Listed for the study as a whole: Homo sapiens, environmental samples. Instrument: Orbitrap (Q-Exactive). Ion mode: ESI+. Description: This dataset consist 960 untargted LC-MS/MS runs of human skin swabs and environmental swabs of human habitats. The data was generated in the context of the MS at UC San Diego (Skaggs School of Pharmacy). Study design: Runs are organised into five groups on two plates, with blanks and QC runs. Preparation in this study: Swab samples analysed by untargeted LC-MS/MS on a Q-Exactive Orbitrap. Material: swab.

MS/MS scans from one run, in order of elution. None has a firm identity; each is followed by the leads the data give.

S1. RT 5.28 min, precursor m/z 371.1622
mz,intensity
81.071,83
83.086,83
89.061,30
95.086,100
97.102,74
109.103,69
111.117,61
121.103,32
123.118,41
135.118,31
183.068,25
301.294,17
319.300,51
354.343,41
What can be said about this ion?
Low-mass fragments fit 111.117 C8H15+, 97.102 C7H13+, 95.086 C7H11+, 83.086 C6H11+, 81.071 C6H9+.

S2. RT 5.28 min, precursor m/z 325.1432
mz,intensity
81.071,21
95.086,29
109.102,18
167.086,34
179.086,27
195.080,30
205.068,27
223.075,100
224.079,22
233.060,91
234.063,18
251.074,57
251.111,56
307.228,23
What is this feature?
Ion formula C20H21O4+; adduct and structure open. A better scan would help confirm this.

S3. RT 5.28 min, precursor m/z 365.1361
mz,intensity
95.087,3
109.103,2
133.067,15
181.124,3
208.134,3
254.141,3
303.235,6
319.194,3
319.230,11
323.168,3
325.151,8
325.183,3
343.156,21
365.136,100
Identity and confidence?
Ion formula C20H22NaO5+; adduct and structure open. A better scan would help confirm this.

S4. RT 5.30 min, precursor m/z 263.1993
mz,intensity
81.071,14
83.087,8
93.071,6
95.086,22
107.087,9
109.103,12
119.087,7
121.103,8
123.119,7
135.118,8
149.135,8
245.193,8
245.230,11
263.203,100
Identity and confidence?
Low-mass fragments fit 95.086 C7H11+, 81.071 C6H9+.

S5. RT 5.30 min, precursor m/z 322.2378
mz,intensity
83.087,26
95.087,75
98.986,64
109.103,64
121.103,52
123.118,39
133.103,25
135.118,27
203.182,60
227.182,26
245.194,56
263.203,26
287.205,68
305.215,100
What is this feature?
Tentative composition C19H32NO3+. This ion alone may not settle the call.

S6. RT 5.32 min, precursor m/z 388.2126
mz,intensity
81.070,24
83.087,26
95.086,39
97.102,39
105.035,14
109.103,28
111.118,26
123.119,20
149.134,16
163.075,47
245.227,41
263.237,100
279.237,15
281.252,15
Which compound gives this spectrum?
Ion formula C22H30NO5+; adduct and structure open. A better scan would help confirm this. Some main peaks are unassigned, so the spectrum may be mixed.

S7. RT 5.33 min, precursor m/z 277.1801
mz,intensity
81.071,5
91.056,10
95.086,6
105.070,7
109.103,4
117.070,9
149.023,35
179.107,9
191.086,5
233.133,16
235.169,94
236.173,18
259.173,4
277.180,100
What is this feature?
Ion formula C17H25O3+; adduct and structure open. A better scan would help confirm this. Estimated probability 0.95.
Structure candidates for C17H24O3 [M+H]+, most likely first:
cyclandelate, CC1CC(OC(=O)C(O)c2ccccc2)CC(C)(C)C1 (0.32)
CC(=O)Oc1c(C)cc2c(c1O)C(C)CCC2C(C)C (0.03)
not listed (0.65)
Fragment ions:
277.180 precursor
235.169 C15H23O2+ (C2H2O lost)
179.107 C11H15O2+ (C6H10O lost)
149.023 C8H5O3+
117.070 C9H9+
105.070 C8H9+
95.086 C7H11+
81.071 C6H9+

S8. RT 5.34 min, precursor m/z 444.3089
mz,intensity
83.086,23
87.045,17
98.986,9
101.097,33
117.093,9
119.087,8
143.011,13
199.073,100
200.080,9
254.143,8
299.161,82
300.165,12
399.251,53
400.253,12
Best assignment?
C20H47NO7P+; most likely C20H43O7P as [M+NH4]+. No structure assigned. Estimated probability 0.83.
Structure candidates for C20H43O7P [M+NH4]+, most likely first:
CCCCCCOCCOP(=O)(OCCOCCCC)OCCOCCCC (in silico) (0.10)
not listed (0.90)
Fragment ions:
399.251 C18H40O7P+ (C2H7N lost)
299.161 C12H28O6P+
199.073 C6H16O5P+
143.011 C2H8O5P+
101.097 C6H13O+
87.045 C4H7O2+
83.086 C6H11+

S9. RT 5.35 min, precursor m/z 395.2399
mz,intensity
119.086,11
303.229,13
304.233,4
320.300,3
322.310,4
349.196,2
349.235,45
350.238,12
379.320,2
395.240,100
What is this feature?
C20H36NaO6+; most likely C20H36O6 as [M+Na]+. No structure assigned. A better scan would help confirm this. Estimated probability 0.71.
Fragment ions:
395.240 precursor
349.235 C19H34NaO4+ (CH2O2 lost)
303.229 C18H32NaO2+ (C2H4O4 lost)
119.086 C9H11+

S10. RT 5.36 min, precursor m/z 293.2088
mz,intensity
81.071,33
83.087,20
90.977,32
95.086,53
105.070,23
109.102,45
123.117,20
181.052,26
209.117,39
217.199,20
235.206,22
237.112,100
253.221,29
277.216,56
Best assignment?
Low-mass fragments fit 123.117 C9H15+, 109.102 C8H13+, 95.086 C7H11+, 81.071 C6H9+.

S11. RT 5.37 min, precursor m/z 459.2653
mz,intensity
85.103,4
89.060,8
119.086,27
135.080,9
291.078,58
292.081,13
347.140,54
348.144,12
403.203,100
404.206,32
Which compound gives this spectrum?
Precursor loses C4H8 to 403.203. Low-mass fragments fit 119.086 C9H11+, 89.060 C4H9O2+. Formula candidates: C29H35N2O3+ (score 0.15, explains 65%).

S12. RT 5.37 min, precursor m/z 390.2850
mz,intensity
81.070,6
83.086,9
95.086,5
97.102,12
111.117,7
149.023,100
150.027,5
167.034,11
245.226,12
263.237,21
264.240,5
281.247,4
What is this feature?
Low-mass fragments fit 111.117 C8H15+, 97.102 C7H13+, 95.086 C7H11+, 83.086 C6H11+, 81.070 C6H9+.

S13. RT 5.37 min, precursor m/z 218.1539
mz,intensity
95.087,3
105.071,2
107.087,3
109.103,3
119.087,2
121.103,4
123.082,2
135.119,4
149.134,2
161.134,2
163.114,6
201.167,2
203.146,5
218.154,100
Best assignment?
Tentative composition C14H20NO+.

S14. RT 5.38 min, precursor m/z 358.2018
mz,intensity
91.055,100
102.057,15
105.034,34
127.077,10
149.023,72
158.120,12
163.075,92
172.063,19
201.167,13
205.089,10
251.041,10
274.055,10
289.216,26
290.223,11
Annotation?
Formula candidates: C21H28NO4+ (score 0.57, explains 41%). If C21H28NO4+: main product ions: 163.075 C10H11O2+, 149.023 C8H5O3+, 127.077 C7H11O2+, 105.034 C7H5O+, 91.055 C7H7+.

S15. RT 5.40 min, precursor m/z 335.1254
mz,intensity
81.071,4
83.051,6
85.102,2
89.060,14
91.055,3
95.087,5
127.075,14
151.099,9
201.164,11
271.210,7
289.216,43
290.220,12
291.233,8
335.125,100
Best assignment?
Ion formula C19H20NaO4+; adduct and structure open. This ion alone may not settle the call.

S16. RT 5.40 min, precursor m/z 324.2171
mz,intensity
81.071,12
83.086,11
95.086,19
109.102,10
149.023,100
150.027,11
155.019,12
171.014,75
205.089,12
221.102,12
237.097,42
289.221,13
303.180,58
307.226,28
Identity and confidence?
C18H30NO4+; most likely C18H26O4 as [M+NH4]+. No structure assigned.

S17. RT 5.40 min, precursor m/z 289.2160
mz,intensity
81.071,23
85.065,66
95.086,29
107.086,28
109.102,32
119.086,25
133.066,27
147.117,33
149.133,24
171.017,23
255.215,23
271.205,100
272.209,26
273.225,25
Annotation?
Precursor loses H2O to 271.205. Formula candidates: C19H29O2+ (score 0.94, explains 68%). If C19H29O2+: main product ions: 271.205 C19H27O+, 149.133 C11H17+, 147.117 C11H15+, 119.086 C9H11+, 109.102 C8H13+, 107.086 C8H11+, 95.086 C7H11+, 85.065 C5H9O+, 81.071 C6H9+.

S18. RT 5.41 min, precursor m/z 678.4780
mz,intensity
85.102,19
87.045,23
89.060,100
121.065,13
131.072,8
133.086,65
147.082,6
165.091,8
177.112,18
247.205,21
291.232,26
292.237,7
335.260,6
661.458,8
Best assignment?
[M+NH4]+ of C35H64O11; a weak lead is CCCCCCCCCc1ccc(OCCOCCOCCOCCOCCOCCOCCOCCOCCOCCO)cc1 or something close to it. Estimated probability 0.52.
Structure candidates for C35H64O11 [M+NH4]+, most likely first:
CCCCCCCCCc1ccc(OCCOCCOCCOCCOCCOCCOCCOCCOCCOCCO)cc1 (0.18)
CCCCCCC(C)(C)c1ccc(OCCOCCOCCOCCOCCOCCOCCOCCOCCOCCO)cc1 (0.14)
CC(C)CC(C)CC(C)c1ccc(OCCOCCOCCOCCOCCOCCOCCOCCOCCOCCO)cc1 (0.06)
not listed (0.62)
Fragment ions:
335.260 C21H35O3+
291.232 C19H31O2+
247.205 C17H27O+
177.112 C8H17O4+
165.091 C10H13O2+
133.086 C6H13O3+
121.065 C8H9O+
89.060 C4H9O2+
87.045 C4H7O2+
85.102 C6H13+

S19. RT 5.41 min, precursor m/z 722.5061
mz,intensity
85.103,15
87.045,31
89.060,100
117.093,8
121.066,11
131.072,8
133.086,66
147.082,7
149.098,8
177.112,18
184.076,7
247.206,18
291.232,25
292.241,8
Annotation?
[M+NH4]+ of C37H68O12; a weak lead is CCCCCCCCCc1ccc(OCCOCCOCCOCCOCCOCCOCCOCCOCCOCCOCCO)cc1 or something close to it. Estimated probability 0.52.
Structure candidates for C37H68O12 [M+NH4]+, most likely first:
CCCCCCCCCc1ccc(OCCOCCOCCOCCOCCOCCOCCOCCOCCOCCOCCO)cc1 (0.37)
CCCCCCC(C)(C)c1ccc(OCCOCCOCCOCCOCCOCCOCCOCCOCCOCCOCCO)cc1 (0.11)
CCC(C)CCC(CC)c1ccc(OCCOCCOCCOCCOCCOCCOCCOCCOCCOCCOCCO)cc1 (0.06)
not listed (0.46)
Fragment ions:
291.232 C19H31O2+
247.206 C17H27O+
184.076 C12H10NO+
177.112 C8H17O4+
133.086 C6H13O3+
89.060 C4H9O2+
87.045 C4H7O2+

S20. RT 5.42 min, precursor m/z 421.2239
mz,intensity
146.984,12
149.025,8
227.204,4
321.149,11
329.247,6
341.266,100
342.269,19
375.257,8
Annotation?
[M+Na]+ of C18H38O7S; a weak lead is 2-[2-(2-dodecoxyethoxy)ethoxy]ethyl hydrogen sulfate, CCCCCCCCCCCCOCCOCCOCCOS(=O)(=O)O or something close to it. A better scan would help confirm this. Estimated probability 0.52.
Structure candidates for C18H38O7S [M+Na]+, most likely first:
2-[2-(2-dodecoxyethoxy)ethoxy]ethyl hydrogen sulfate, CCCCCCCCCCCCOCCOCCOCCOS(=O)(=O)O (0.52)
not listed (0.48)
Fragment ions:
341.266 C18H38NaO4+ (SO3 lost)

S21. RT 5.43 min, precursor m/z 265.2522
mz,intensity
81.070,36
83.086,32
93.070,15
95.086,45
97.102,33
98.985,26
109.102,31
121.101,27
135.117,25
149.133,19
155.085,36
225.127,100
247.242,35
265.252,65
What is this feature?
Ion formula C18H33O+; adduct and structure open. Estimated probability 1.00.
Fragment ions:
265.252 precursor
247.242 C18H31+ (H2O lost)
149.133 C11H17+
135.117 C10H15+
121.101 C9H13+
109.102 C8H13+
97.102 C7H13+
95.086 C7H11+
93.070 C7H9+
83.086 C6H11+
81.070 C6H9+

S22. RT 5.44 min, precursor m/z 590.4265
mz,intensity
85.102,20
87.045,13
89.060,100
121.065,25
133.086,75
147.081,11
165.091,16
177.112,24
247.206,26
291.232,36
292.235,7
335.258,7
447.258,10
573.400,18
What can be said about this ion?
[M+NH4]+ of C31H56O9; a weak lead is CCCCCCCCCc1ccc(OCCOCCOCCOCCOCCOCCOCCOCCO)cc1 or something close to it. Class: Phenol ethers. Estimated probability 0.52.
Structure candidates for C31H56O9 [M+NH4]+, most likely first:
CCCCCCCCCc1ccc(OCCOCCOCCOCCOCCOCCOCCOCCO)cc1 (0.30)
CCCCCCC(C)(C)c1ccc(OCCOCCOCCOCCOCCOCCOCCOCCO)cc1 (0.20)
not listed (0.50)
Fragment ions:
573.400 C31H57O9+ (NH3 lost)
291.232 C19H31O2+
247.206 C17H27O+
165.091 C10H13O2+
147.081 C10H11O+
121.065 C8H9O+
87.045 C4H7O2+
85.102 C6H13+

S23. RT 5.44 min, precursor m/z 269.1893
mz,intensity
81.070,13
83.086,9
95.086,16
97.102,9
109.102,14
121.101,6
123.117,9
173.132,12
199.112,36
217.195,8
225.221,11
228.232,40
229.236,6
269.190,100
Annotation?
Tentative composition C19H25O+. A better scan would help confirm this. Estimated probability 0.70.
Fragment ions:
269.190 precursor
199.112 C14H15O+ (C5H10 lost)
173.132 C13H17+ (C6H8O lost)
123.117 C9H15+
121.101 C9H13+
109.102 C8H13+
97.102 C7H13+
95.086 C7H11+
83.086 C6H11+
81.070 C6H9+

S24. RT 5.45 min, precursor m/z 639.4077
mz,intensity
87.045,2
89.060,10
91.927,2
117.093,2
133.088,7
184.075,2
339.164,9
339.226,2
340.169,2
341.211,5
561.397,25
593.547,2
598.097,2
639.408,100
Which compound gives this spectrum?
Ion formula C33H60NaO10+; adduct and structure open. A better scan would help confirm this.

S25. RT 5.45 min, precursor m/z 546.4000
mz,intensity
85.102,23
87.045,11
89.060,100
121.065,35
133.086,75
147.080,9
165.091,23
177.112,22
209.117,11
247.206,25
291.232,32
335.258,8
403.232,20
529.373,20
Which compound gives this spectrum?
[M+NH4]+ of C29H52O8; a weak lead is CCCCCCCCCc1ccc(OCCOCCOCCOCCOCCOCCOCCO)cc1 or something close to it. Estimated probability 0.52.
Structure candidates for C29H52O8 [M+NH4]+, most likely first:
CCCCCCCCCc1ccc(OCCOCCOCCOCCOCCOCCOCCO)cc1 (0.22)
CCCCCCC(C)(C)c1ccc(OCCOCCOCCOCCOCCOCCOCCO)cc1 (0.18)
not listed (0.60)
Fragment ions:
529.373 C29H53O8+ (NH3 lost)
403.232 C20H35O8+
291.232 C19H31O2+
247.206 C17H27O+
209.117 C12H17O3+
165.091 C10H13O2+
147.080 C10H11O+
121.065 C8H9O+
87.045 C4H7O2+
85.102 C6H13+

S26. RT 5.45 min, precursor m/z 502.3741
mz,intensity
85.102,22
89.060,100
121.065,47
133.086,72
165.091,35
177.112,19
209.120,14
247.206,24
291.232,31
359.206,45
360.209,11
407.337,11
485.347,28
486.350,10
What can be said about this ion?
[M+NH4]+ of C27H48O7; a weak lead is CCCCCCCCCc1ccc(OCCOCCOCCOCCOCCOCCO)cc1 or something close to it. Class: Benzene and substituted derivatives. Estimated probability 0.51.
Structure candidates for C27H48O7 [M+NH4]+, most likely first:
CCCCCCC(C)(C)c1ccc(OCCOCCOCCOCCOCCOCCO)cc1 (0.21)
CCCCCCCCCc1ccc(OCCOCCOCCOCCOCCOCCO)cc1 (0.14)
not listed (0.65)
Fragment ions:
485.347 C27H49O7+ (NH3 lost)
407.337 C22H47O6+ (C5H5NO lost)
359.206 C18H31O7+
247.206 C17H27O+
209.120 C15H15N+•
165.091 C10H13O2+
121.065 C8H9O+
85.102 C6H13+

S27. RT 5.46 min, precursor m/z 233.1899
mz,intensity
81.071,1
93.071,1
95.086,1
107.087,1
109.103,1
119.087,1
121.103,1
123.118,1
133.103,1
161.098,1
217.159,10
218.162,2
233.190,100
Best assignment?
Ion formula C16H25O+; adduct and structure open. A better scan would help confirm this. Estimated probability 0.96.
Fragment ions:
233.190 precursor
217.159 C15H21O+ (CH4 lost)
119.087 C9H11+
95.086 C7H11+

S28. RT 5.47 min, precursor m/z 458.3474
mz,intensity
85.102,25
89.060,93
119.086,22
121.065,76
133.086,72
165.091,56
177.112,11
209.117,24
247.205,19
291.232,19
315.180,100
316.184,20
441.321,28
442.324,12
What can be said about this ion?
[M+NH4]+ of C25H44O6; a weak lead is CCCCCCCCCc1ccc(OCCOCCOCCOCCOCCO)cc1 or something close to it. Class: Benzene and substituted derivatives. Estimated probability 0.51.
Structure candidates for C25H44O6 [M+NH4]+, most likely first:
CCCCCCC(C)(C)c1ccc(OCCOCCOCCOCCOCCO)cc1 (0.28)
CCCCCCCCCc1ccc(OCCOCCOCCOCCOCCO)cc1 (0.14)
not listed (0.58)
Fragment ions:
441.321 C25H45O6+ (NH3 lost)
315.180 C16H27O6+
247.205 C17H27O+
209.117 C12H17O3+
165.091 C10H13O2+
121.065 C8H9O+
119.086 C9H11+
85.102 C6H13+

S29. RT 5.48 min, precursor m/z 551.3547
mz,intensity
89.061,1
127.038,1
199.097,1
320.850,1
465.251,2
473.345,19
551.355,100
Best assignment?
Ion formula C29H52NaO8+; adduct and structure open. A better scan would help confirm this.
